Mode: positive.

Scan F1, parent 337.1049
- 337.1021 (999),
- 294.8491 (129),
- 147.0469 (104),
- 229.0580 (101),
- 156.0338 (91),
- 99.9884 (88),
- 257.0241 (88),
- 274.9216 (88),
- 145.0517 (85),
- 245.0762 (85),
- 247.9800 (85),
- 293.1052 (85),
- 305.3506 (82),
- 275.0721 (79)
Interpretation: Ion formula probably C18H18NaO5+. Another ion of the same compound would help confirm this. RT 1.1 min.

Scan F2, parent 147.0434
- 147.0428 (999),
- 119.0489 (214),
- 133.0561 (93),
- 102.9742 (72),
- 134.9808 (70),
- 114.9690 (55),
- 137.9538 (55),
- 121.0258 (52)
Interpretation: Ion formula probably C9H7O2+. RT 1.1 min.

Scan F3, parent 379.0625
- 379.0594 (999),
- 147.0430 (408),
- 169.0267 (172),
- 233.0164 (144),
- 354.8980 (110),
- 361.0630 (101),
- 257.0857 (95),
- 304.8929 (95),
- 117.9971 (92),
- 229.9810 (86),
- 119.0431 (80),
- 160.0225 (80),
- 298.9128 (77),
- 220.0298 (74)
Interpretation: Ion formula probably C15H16NaO10+. This scan alone may not settle the call. RT 1.1 min.

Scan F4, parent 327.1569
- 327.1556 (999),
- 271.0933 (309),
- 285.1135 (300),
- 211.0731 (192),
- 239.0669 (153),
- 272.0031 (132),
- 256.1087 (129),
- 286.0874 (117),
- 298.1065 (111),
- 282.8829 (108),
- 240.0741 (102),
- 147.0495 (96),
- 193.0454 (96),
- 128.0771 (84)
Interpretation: Composition C20H23O4+; not identified further. This scan alone may not settle the call. RT 1.1 min.

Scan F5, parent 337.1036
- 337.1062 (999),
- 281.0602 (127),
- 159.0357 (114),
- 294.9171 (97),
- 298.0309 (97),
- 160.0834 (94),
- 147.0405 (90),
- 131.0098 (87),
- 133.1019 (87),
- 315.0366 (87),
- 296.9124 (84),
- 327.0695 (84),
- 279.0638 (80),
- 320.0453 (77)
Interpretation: Ion formula probably C18H18NaO5+. Another ion of the same compound would help confirm this. RT 1.1 min.

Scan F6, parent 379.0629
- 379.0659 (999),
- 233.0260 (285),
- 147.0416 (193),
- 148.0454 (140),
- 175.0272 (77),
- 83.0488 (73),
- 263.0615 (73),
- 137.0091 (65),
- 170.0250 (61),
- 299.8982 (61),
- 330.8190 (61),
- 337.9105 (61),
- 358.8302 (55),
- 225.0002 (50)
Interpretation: Formula: undetermined. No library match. RT 1.1 min.

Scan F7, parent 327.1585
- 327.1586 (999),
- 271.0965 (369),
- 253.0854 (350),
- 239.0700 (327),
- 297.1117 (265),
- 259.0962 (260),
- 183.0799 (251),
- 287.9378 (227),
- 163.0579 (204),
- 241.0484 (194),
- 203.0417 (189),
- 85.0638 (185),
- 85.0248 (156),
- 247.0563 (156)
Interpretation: Composition C20H23O4+; not identified further. RT 1.1 min.

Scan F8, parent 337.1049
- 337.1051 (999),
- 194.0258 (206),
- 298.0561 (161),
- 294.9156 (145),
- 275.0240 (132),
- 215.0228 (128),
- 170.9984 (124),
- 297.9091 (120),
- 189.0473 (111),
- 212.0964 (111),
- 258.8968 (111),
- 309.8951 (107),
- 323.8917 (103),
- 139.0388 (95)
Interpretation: Composition C18H18NaO5+; not identified further. Another ion of the same compound would help confirm this. RT 1.1 min.

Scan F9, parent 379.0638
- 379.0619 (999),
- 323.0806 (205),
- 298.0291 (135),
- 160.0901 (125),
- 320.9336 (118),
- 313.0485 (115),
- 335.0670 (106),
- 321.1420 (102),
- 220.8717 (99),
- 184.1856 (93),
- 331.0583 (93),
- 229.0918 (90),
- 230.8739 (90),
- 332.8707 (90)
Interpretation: Ion formula probably C15H16NaO10+. This scan alone may not settle the call. RT 1.1 min.

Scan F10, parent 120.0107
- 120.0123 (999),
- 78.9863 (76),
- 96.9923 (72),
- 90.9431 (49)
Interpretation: Ion formula probably C3H6NO2S+. This scan alone may not settle the call. RT 1.2 min.

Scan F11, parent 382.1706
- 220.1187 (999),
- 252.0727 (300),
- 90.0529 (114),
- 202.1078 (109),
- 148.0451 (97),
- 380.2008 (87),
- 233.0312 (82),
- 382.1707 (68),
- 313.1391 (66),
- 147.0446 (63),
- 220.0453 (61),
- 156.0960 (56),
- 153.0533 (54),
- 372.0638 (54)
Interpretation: [M+H]+ of C15H27NO10; a weak lead is CC(C)(COC1OC(CO)C(O)C(O)C1O)C(O)C(=O)NCCC(=O)O or something close to it. Likely class: Fatty Acyls. This scan alone may not settle the call. RT 1.2 min.
Possible structures for C15H27NO10 [M+H]+ (probability): CC(C)(COC1OC(CO)C(O)C(O)C1O)C(O)C(=O)NCCC(=O)O: 0.21; none of these: 0.79
Peak assignments: 147.0446 C9H7O2+; 153.0533 C8H9O3+; 202.1078 C9H16NO4+; 220.0453 C7H10NO7+; 220.1187 C9H18NO5+; 382.1707 C15H28NO10+ precursor

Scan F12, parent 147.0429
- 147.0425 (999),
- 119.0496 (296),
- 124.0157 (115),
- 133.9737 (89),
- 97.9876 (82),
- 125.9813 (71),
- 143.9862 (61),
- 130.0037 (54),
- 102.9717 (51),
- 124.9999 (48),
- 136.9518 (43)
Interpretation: Ion formula probably C9H7O2+. This scan alone may not settle the call. RT 1.2 min.

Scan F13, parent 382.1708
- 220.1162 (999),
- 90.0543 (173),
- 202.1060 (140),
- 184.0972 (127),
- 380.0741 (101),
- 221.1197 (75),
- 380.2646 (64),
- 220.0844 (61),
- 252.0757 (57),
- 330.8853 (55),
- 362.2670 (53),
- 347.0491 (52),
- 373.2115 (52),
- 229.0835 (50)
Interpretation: Ion formula probably C15H28NO10+. RT 1.3 min.
Peak assignments: 90.0543 C3H8NO2+; 184.0972 C9H14NO3+; 202.1060 C9H16NO4+; 220.1162 C9H18NO5+

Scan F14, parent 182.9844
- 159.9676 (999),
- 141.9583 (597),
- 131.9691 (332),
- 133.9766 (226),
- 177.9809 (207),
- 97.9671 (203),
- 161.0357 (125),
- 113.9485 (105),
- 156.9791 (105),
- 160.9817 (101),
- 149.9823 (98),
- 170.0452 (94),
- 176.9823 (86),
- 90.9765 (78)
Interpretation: Reads as inorganic or metal-containing ion. RT 1.3 min.

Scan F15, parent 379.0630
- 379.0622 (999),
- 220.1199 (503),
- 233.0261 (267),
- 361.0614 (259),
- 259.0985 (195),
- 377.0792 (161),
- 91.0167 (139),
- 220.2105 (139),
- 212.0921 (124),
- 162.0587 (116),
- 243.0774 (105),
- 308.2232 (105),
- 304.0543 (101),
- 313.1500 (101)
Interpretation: Ion formula probably C15H16NaO10+. This scan alone may not settle the call. Much of the strong signal is not assigned to this ion. RT 1.3 min.

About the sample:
Source: Citrus sinensis
Acquired on: maXis 4G
Preparation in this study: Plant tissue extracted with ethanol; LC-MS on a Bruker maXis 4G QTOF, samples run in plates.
Strain: Hamlin
Material: Roots
Title: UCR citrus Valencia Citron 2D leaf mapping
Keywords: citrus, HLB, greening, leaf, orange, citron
